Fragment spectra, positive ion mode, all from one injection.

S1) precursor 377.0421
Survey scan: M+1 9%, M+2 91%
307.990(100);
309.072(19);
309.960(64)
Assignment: Likely inorganic or metal-containing ion. A better scan would help confirm this. tR 56.7 min. Energy setting: 35.

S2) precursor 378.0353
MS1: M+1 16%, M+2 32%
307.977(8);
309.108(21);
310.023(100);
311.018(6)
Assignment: Likely inorganic or metal-containing ion. A better scan would help confirm this. tR 56.8 min. Energy setting: 35.

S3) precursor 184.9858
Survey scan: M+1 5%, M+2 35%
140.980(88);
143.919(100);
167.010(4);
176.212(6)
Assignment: Likely inorganic or metal-containing ion. tR 57.0 min. Energy setting: 35.

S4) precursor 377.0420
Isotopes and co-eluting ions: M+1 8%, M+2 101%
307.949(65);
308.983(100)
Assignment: Likely inorganic or metal-containing ion. A better scan would help confirm this. tR 56.7 min. Energy setting: 35.

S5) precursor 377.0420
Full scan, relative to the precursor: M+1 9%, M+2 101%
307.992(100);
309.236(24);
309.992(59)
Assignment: Likely inorganic or metal-containing ion. A better scan would help confirm this. tR 56.8 min. Energy setting: 35.

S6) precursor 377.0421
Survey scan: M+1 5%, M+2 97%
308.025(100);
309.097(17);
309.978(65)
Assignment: Likely inorganic or metal-containing ion. A better scan would help confirm this. tR 56.9 min. Energy setting: 35.

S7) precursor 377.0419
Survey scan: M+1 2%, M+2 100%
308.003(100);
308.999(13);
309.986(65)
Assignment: Likely inorganic or metal-containing ion. A better scan would help confirm this. tR 56.8 min. Energy setting: 35.

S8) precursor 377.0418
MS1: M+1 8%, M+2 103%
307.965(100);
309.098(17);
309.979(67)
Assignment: Likely inorganic or metal-containing ion. A better scan would help confirm this. tR 56.8 min. Energy setting: 35.

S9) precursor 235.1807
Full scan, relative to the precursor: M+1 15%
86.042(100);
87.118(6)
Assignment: Best ion formula, uncertain: C14H23N2O+. Much of the strong signal is not assigned to this ion. tR 56.7 min. Energy setting: 35.

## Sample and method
Listed for the study as a whole: Jatropha curcas, blank sample
Instrument: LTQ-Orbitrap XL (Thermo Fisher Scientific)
Run details: organism: Jatropha curcas; tissue: fruit; dev stage: stage 2; isolate: KDRI2022_SE15_JC0002
Study: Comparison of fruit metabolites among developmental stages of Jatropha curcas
